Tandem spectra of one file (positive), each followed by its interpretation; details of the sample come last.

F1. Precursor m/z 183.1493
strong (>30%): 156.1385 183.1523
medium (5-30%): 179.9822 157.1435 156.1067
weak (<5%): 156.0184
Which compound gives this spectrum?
Mass differences fit HCN to 156.1385. Ranked ion formulas (unconfirmed): C10H19N2O+ (score 0.18, explains 43%). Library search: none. Elutes at 4.4 min.

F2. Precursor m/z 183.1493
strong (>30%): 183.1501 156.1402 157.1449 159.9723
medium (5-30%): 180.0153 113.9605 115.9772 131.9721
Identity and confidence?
Ion formula probably C10H19N2O+. Elutes at 4.4 min.

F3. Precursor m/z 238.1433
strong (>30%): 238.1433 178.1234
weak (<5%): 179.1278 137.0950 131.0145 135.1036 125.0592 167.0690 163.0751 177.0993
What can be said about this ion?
Likely formula C13H19NO3 ([M+H]+, ion C13H20NO3+). (p = 0.76). Elutes at 4.4 min.
Fragment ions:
  238.1433 C13H20NO3+ precursor
  178.1234 C11H16NO+
  137.0950 C9H13O+

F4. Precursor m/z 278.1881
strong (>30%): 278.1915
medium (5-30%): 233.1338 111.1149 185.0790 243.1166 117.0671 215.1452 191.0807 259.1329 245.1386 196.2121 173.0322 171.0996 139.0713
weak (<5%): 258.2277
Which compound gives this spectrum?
Ion formula probably C20H24N+. This scan alone may not settle the call. Elutes at 4.4 min.

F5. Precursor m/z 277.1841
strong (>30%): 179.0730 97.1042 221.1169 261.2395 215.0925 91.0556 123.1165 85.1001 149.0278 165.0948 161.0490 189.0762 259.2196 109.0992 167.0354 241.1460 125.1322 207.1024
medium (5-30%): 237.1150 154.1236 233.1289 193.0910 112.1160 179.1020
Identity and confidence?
Ion formula probably C14H29O3S+. This scan alone may not settle the call. Some main peaks are unassigned, so the spectrum may be mixed. Elutes at 4.5 min.

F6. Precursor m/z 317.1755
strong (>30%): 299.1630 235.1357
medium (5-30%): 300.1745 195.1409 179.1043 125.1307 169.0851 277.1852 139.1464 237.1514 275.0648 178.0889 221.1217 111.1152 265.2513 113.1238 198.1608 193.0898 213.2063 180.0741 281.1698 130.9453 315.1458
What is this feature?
Ion formula probably C19H25O4+. This scan alone may not settle the call. Some main peaks are unassigned, so the spectrum may be mixed. Elutes at 4.5 min.

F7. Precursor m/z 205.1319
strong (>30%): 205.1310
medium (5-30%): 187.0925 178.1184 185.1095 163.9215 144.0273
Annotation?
Ion formula probably C10H18N2NaO+. Another ion of the same compound would help confirm this. Elutes at 4.5 min.

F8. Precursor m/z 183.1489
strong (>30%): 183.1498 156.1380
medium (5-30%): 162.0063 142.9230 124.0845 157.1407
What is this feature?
Likely formula C10H18N2O ([M+H]+, ion C10H19N2O+). Elutes at 4.5 min.

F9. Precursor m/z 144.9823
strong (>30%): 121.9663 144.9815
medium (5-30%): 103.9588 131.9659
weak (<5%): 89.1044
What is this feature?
Ion formula probably C5H2N2NaS+. This scan alone may not settle the call. Some main peaks are unassigned, so the spectrum may be mixed. Elutes at 4.5 min.

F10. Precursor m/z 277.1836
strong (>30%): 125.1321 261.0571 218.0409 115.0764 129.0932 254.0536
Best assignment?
Ion formula probably C14H29O3S+. This scan alone may not settle the call. Elutes at 4.5 min.

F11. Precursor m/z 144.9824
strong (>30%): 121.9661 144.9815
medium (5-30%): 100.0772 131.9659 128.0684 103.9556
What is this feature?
Ion formula probably C5H2N2NaS+. This scan alone may not settle the call. Some main peaks are unassigned, so the spectrum may be mixed. Elutes at 4.6 min.

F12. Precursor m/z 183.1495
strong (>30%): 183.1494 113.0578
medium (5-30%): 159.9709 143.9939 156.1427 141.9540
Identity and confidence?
Ion formula probably C10H19N2O+. This scan alone may not settle the call. Elutes at 4.6 min.

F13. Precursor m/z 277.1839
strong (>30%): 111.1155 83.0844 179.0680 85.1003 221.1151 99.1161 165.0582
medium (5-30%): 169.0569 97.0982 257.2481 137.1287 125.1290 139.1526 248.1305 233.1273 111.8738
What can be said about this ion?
Ion formula probably C14H29O3S+. (p = 0.71). Elutes at 4.7 min.
Candidates, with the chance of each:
  sodium-tetradecyl-sulfate, CCCCC(CC)CCC(CC(C)C)OS(=O)(=O)O as [M+H-H2O]+ 0.11
  4,4-bis(2-methylpropyl)cyclohexane-1-sulfonic acid, CC(C)CC1(CC(C)C)CCC(S(=O)(=O)O)CC1 as [M+H]+ 0.04
  none of these 0.85
Fragment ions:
  165.0582 C6H13O3S+
  111.1155 C8H15+
  99.1161 C7H15+
  85.1003 C6H13+
  83.0844 C6H11+

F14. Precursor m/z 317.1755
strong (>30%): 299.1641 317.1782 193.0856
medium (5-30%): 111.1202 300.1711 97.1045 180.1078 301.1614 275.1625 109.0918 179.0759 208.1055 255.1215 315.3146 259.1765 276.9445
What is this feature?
Ion formula probably C19H25O4+. This scan alone may not settle the call. (p = 0.79). Elutes at 4.7 min.
Fragment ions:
  299.1641 C19H23O3+
  275.1625 C17H23O3+
  193.0856 C11H13O3+

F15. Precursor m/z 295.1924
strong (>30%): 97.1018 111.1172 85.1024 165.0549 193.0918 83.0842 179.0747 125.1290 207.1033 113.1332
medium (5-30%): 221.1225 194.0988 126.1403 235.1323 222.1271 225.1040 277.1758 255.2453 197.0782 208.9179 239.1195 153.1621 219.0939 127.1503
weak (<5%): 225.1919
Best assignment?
Likely formula C14H30O4S ([M+H]+, ion C14H31O4S+). (p = 0.82). Elutes at 4.8 min.
Fragment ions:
  207.1033 C9H19O3S+
  179.0747 C7H15O3S+
  113.1332 C8H17+
  111.1172 C8H15+
  97.1018 C7H13+
  83.0842 C6H11+

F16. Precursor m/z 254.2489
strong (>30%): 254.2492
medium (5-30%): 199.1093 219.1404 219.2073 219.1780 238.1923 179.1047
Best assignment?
Ion formula probably C16H32NO+. This scan alone may not settle the call. Elutes at 4.9 min.

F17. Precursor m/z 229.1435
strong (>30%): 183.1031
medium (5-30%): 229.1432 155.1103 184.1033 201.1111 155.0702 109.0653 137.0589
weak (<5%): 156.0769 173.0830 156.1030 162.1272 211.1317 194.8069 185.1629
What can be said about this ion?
Ion formula probably C12H21O4+. Another ion of the same compound would help confirm this. Elutes at 5.0 min.

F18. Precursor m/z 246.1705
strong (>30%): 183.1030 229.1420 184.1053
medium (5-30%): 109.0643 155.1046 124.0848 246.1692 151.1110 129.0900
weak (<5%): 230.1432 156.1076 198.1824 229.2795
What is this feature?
Ion formula probably C12H24NO4+. Elutes at 5.0 min.

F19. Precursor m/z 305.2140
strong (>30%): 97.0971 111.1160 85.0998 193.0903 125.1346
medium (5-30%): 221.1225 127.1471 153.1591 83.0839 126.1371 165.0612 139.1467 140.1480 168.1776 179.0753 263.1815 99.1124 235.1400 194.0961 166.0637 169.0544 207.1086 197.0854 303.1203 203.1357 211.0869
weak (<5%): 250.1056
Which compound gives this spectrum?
Fragments with one fitting formula: 139.1467 C10H19+, 127.1471 C9H19+, 111.1160 C8H15+, 85.0998 C6H13+. No confident formula. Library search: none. Elutes at 5.1 min.

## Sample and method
Sample origin: Homo sapiens
Mass spectrometer: maXis
Preparation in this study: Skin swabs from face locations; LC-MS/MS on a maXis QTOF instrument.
Sample metadata: material: Colgate facial cleanser product, diluted 1 to 10; run type: standard
Dataset: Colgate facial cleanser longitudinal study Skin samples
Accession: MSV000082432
